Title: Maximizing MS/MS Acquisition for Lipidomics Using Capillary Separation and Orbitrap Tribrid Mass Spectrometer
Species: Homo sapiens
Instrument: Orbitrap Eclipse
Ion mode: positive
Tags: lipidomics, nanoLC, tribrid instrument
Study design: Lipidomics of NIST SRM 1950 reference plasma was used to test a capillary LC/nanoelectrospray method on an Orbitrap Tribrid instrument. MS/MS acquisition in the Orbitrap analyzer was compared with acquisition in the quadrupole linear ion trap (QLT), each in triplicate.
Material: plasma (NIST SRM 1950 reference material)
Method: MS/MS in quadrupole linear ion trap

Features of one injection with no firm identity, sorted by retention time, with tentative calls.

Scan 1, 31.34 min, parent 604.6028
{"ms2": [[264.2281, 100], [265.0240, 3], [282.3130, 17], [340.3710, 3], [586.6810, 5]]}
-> Ion formula C40H78NO2+; adduct and structure open. This scan alone may not settle the call. Some main peaks are unassigned, so the spectrum may be mixed.

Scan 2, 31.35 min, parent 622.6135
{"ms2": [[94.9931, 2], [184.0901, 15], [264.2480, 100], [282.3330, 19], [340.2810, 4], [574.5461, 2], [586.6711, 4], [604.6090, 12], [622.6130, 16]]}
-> Ion formula probably C40H80NO3+. This scan alone may not settle the call. Some main peaks are unassigned, so the spectrum may be mixed.

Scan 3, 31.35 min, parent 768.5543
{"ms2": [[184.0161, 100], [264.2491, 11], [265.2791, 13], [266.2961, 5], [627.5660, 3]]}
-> Ion formula probably C43H79NO8P+.
Assigned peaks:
184.0161 = C7H7NO3P+

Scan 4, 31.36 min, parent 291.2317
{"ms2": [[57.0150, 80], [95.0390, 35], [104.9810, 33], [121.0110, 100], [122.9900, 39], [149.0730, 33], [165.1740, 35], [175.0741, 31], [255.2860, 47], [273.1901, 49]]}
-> No annotation.

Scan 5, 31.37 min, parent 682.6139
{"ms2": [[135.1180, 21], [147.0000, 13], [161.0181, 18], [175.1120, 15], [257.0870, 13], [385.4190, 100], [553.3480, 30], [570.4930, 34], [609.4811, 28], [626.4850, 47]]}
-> Ion formula probably C45H80NO3+. Some main peaks are unassigned, so the spectrum may be mixed.

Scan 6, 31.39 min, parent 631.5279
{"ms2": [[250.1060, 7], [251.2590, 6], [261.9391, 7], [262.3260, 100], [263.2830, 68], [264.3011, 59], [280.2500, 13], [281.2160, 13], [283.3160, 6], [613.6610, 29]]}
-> Ion formula probably C38H72NaO5+. This ion alone may not settle the call. Some main peaks are unassigned, so the spectrum may be mixed.

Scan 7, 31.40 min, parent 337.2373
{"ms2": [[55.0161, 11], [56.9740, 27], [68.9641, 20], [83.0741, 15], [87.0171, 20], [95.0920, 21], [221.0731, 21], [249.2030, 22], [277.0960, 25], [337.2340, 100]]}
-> Unknown.

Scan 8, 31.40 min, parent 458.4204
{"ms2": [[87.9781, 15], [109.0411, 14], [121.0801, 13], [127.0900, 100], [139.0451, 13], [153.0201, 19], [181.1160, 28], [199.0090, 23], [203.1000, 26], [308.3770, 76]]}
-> Ion formula probably C27H56NO4+. Some main peaks are unassigned, so the spectrum may be mixed.

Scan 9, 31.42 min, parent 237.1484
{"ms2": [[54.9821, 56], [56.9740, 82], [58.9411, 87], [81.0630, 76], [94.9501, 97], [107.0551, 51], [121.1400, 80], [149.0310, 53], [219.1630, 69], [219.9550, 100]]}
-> Ion formula probably C14H21O3+. Some main peaks are unassigned, so the spectrum may be mixed.

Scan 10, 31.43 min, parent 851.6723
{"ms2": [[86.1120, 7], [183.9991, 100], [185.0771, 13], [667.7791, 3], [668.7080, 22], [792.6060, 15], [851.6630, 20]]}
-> Tentatively the lipid PC O-42:5 (C50H92NO7P, [M+H]+). The selected precursor is its M+1 isotope peak.

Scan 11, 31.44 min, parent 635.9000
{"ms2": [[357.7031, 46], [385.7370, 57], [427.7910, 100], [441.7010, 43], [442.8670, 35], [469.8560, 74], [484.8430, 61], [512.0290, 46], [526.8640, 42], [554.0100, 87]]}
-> Likely inorganic or metal-containing ion.

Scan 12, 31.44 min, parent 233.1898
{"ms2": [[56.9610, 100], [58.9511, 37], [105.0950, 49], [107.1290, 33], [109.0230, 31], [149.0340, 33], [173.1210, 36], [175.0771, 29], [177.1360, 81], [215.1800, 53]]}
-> No annotation.

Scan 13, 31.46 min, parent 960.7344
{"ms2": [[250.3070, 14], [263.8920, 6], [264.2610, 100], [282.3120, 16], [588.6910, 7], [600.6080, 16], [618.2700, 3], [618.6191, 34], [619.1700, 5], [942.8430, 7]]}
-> Ion formula probably C53H102NO13+. Some main peaks are unassigned, so the spectrum may be mixed.

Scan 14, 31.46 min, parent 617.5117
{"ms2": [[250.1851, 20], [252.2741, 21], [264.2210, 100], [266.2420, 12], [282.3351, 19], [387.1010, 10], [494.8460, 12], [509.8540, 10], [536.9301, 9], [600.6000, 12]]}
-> Ion formula probably C37H70NaO5+. This ion alone may not settle the call. Some main peaks are unassigned, so the spectrum may be mixed.

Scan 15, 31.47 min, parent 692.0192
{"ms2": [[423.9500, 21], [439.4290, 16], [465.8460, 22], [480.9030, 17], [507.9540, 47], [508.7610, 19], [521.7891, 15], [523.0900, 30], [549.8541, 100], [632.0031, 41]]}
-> Likely inorganic or metal-containing ion.

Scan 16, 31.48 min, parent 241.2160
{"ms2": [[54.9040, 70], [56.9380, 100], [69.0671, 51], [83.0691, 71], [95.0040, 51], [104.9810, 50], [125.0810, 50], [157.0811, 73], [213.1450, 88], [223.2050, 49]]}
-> Ion formula probably C15H29O2+. Some main peaks are unassigned, so the spectrum may be mixed.

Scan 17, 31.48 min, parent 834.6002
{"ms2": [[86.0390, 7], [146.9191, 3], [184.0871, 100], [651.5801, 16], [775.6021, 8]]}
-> Ion formula probably C48H85NO8P+. This scan alone may not settle the call.
Assigned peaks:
651.5801 = C41H80O3P+ (C7H5NO5 lost)
184.0871 = C13H12O+•

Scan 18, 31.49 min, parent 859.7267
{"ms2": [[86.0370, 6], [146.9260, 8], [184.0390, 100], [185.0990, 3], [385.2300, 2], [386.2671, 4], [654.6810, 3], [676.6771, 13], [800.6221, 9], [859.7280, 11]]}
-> Tentatively the lipid SM 44:1;O3 (C49H99N2O7P, [M+H]+). This scan alone may not settle the call.
Assigned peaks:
859.7280 = C49H100N2O7P+ (precursor)
184.0390 = C11H6NO2+

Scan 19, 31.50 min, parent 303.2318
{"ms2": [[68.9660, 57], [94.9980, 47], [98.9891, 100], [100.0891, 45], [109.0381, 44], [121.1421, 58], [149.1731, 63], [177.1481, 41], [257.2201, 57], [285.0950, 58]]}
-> Ion formula probably C20H31O2+. Some main peaks are unassigned, so the spectrum may be mixed.

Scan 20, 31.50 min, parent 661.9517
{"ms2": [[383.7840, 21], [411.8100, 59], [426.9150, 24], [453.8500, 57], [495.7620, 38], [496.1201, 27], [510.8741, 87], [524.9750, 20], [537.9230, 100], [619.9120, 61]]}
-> Likely inorganic or metal-containing ion.

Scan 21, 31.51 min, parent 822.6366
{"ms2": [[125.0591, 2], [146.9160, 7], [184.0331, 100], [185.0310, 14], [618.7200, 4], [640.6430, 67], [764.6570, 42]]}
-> Ion formula C48H89NO7P+; adduct and structure open. This scan alone may not settle the call.

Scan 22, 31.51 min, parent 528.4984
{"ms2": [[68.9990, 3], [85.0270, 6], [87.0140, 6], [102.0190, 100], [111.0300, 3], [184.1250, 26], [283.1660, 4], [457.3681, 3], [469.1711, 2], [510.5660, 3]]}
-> Ion formula probably C32H66NO4+. Class: Fatty Acyls.
Assigned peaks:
102.0190 = C3H4NO3+

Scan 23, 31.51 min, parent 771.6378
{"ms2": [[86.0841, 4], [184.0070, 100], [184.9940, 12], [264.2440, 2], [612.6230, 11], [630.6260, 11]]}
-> Tentatively the lipid PE-Cer 42:2;O2 (C44H87N2O6P, [M+H]+).

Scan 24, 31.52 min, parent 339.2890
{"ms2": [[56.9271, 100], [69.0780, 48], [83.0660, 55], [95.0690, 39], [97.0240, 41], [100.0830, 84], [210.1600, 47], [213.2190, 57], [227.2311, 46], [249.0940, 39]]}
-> Unassigned.

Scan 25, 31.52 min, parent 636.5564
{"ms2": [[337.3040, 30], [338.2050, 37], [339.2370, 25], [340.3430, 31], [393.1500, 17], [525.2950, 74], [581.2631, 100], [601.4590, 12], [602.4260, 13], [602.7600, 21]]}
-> Ion formula probably C39H74NO5+. Some main peaks are unassigned, so the spectrum may be mixed.

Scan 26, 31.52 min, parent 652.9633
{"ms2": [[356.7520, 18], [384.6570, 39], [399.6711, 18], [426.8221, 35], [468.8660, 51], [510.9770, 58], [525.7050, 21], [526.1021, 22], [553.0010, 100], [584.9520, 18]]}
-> Likely inorganic or metal-containing ion.

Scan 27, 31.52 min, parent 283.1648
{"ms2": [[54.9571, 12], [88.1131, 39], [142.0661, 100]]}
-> Ion formula probably C14H23N2O4+. This scan alone may not settle the call.

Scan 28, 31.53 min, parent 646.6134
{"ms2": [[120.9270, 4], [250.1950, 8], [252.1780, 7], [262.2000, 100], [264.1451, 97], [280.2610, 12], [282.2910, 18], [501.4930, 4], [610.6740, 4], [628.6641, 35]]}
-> Ion formula probably C42H80NO3+. This scan alone may not settle the call. Some main peaks are unassigned, so the spectrum may be mixed.

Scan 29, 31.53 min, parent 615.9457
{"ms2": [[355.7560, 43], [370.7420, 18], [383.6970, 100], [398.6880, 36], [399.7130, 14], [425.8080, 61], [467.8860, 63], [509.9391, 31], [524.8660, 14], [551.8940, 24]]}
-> Likely inorganic or metal-containing ion.

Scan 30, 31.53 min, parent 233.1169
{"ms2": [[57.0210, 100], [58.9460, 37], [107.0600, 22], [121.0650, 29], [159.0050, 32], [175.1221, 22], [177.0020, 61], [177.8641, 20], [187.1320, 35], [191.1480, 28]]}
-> Unknown.

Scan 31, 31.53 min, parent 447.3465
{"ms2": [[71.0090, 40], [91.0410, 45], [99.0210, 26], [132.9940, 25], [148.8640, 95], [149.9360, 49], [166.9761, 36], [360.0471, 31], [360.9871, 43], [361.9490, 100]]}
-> Ion formula probably C28H47O4+. This scan alone may not settle the call. Some main peaks are unassigned, so the spectrum may be mixed.

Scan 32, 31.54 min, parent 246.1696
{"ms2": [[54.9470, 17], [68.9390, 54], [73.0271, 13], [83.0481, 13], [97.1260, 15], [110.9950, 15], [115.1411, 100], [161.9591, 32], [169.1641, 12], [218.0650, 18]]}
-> Ion formula probably C12H24NO4+. Some main peaks are unassigned, so the spectrum may be mixed.

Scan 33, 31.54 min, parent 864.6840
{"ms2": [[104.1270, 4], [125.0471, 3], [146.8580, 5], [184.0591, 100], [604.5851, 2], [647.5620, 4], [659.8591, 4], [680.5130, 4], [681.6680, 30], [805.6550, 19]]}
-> Ion formula probably C49H96NNaO7P+. This ion alone may not settle the call.
Assigned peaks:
184.0591 = C8H10NO4+

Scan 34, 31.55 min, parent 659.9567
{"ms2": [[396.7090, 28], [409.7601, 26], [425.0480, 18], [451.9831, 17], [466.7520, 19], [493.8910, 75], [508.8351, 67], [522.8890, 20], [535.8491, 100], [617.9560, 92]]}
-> Likely inorganic or metal-containing ion.
